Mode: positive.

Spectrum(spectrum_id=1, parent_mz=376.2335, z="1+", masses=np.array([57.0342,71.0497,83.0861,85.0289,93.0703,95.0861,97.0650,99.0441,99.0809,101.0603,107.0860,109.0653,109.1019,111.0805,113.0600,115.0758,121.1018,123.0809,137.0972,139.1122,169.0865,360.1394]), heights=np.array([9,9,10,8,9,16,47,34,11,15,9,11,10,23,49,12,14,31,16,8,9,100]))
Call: Peaks explained: 113.0600 C6H9O2+, 97.0650 C6H9O+. Likely formula C18H30O7 ([M+NH4]+, ion C18H34NO7+). Estimated probability 0.85. It comes off at 258 s.

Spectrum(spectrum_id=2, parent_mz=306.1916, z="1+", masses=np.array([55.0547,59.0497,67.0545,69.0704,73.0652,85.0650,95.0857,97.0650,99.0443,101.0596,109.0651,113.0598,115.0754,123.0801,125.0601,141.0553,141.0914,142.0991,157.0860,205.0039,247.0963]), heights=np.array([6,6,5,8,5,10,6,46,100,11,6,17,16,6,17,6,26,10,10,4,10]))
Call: Likely formula C14H24O6 ([M+NH4]+, ion C14H28NO6+). Estimated probability 0.81. It comes off at 258 s.

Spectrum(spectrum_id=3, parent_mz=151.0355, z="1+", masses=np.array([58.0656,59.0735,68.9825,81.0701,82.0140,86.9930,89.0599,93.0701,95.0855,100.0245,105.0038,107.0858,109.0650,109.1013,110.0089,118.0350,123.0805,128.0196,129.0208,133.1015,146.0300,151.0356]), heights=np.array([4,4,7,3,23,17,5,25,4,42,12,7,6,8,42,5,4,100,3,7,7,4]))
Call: Reads as magnesium adduct ion (MgC5H7N2O2+). Estimated probability 0.79. It comes off at 259 s.

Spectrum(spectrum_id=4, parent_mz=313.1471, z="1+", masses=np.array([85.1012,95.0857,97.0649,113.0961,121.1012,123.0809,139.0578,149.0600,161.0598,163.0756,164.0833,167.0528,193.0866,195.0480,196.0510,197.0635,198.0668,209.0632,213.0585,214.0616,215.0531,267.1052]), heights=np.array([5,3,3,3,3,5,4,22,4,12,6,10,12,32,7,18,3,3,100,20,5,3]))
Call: Ranked ion formulas (unconfirmed): C16H25O4S+ (89% of fragment height). If C16H25O4S+: fragments: 213.0585 C10H13O3S+, 197.0635 C10H13O2S+, 195.0480 C10H11O2S+, 149.0600 C9H9O2+. It comes off at 260 s.

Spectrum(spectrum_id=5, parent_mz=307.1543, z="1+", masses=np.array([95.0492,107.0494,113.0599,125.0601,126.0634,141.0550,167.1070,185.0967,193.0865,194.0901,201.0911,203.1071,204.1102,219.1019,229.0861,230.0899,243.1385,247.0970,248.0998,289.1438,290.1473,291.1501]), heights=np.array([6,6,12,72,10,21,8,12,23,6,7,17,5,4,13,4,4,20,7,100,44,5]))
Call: Precursor loses H2O to 289.1438. Likely formula C17H22O5 ([M+H]+, ion C17H23O5+). Estimated probability 0.89. It comes off at 261 s.

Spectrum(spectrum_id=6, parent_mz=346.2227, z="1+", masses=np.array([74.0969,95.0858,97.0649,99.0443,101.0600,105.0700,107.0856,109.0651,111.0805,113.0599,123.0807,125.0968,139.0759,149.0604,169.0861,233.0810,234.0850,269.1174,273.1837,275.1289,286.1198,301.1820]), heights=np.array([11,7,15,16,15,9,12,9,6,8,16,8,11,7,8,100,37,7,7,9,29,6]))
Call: Tentative composition C17H32NO6+. Much of the strong signal is not assigned to this ion. It comes off at 261 s.

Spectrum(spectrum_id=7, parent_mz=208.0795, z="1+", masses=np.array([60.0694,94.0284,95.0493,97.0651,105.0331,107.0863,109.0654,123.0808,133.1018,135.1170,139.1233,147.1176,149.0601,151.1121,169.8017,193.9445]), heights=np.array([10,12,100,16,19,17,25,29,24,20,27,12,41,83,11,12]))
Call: Peaks explained: 133.1018 C10H13+, 109.0654 C7H9O+, 107.0863 C8H11+, 105.0331 C7H5O+, 97.0651 C6H9O+, 95.0493 C6H7O+. Tentative composition C11H14NOS+. Estimated probability 0.53. It comes off at 263 s.

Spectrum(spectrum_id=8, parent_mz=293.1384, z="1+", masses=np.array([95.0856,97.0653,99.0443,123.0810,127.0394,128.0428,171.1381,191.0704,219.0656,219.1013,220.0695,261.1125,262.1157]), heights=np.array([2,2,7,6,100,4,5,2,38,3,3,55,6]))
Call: Precursor loses CH4O to 261.1125. Fragments: 261.1125 C15H17O4+, 219.0656 C12H11O4+, 127.0394 C6H7O3+, 99.0443 C5H7O2+. Tentative composition C16H21O5+. Estimated probability 0.55. It comes off at 263 s.

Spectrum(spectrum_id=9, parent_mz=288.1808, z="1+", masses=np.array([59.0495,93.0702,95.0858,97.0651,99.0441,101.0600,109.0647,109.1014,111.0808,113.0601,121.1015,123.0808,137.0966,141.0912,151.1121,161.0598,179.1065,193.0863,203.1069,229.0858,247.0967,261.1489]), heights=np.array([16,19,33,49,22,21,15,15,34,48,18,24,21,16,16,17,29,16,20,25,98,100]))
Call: Tentative composition C14H26NO5+. This scan alone may not settle the call. Estimated probability 0.86. It comes off at 265 s.

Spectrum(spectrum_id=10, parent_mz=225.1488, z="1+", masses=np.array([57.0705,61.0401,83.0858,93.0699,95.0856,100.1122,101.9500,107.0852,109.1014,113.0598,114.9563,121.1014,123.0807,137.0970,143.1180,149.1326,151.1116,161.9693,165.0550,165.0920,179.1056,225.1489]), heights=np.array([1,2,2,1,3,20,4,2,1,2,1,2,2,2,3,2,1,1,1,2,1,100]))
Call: Assigned ions: 121.1014 C9H13+, 95.0856 C7H11+, 83.0858 C6H11+. Likely formula C13H20O3 ([M+H]+, ion C13H21O3+). It comes off at 265 s.

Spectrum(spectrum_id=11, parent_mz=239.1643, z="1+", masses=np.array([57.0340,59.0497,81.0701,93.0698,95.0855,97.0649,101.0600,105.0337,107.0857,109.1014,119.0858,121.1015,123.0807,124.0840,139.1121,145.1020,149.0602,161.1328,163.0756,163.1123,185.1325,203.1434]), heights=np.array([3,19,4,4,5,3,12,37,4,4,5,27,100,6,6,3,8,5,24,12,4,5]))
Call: Main product ions: 121.1015 C9H13+, 105.0337 C7H5O+. Likely formula C14H22O3 ([M+H]+, ion C14H23O3+). Estimated probability 0.90. It comes off at 268 s.

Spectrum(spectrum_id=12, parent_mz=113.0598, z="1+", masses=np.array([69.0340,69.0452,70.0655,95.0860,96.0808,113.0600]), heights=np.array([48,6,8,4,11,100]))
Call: By mass alone: 69.0452 C3H5N2+, 69.0340 C4H5O+. It comes off at 269 s.

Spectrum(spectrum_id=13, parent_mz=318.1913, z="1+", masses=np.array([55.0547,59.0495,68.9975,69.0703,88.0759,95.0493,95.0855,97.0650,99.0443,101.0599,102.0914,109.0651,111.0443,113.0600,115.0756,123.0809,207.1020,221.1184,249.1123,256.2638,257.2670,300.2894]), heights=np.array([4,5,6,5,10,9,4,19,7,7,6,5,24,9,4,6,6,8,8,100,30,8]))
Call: Tentative composition C15H28NO6+. This scan alone may not settle the call. It comes off at 271 s.

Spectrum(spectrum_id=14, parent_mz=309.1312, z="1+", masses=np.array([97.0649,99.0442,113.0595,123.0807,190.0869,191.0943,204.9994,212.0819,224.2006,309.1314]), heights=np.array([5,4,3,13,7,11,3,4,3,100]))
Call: Likely formula C14H22O6 ([M+Na]+, ion C14H22NaO6+). Another ion of the same compound would help confirm this. Estimated probability 0.74. It comes off at 271 s.

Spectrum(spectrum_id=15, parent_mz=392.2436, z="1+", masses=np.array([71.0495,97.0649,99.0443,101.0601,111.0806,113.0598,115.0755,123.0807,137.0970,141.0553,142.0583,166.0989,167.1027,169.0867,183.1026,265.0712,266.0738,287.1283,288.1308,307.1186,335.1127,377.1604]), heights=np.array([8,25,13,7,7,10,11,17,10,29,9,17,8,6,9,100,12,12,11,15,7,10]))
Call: Tentative composition C22H34NO5+. Much of the strong signal is not assigned to this ion. It comes off at 273 s.

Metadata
Organism or sample type: Homo sapiens
Instrument: Q Exactive
Material: tooth crown (enamel and dentin)
Method: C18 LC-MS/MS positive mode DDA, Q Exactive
Treatment: peroxymonosulfate bleaching
Data set: phase 3 300 human teeth samples
